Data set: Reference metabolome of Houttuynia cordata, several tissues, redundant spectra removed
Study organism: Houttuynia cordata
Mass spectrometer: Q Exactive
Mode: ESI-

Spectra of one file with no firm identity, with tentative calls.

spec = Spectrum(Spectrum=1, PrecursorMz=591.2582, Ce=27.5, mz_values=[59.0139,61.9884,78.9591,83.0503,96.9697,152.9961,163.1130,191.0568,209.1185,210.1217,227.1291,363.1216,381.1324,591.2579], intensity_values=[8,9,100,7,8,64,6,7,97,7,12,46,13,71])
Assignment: Peaks explained: 209.1185 C12H17O3-, 78.9591 O3P-. Tentative composition C27H44O12P-.

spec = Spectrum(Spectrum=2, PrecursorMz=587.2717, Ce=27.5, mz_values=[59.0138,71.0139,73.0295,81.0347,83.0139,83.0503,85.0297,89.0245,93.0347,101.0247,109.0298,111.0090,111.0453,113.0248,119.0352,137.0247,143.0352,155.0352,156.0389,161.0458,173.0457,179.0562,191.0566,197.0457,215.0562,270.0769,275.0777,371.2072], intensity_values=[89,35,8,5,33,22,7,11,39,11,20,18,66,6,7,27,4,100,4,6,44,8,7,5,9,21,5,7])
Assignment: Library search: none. Tentative formulas, best first: C28H43O13- 0.45. Low-mass fragments fit 155.0352 C7H7O4-, 111.0453 C6H7O2-, 59.0138 C2H3O2-.

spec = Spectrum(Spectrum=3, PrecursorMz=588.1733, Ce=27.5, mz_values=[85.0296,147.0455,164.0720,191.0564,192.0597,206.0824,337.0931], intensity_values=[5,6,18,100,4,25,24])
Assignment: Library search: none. Formula: undetermined. Low-mass fragments fit 85.0296 C4H5O2-.
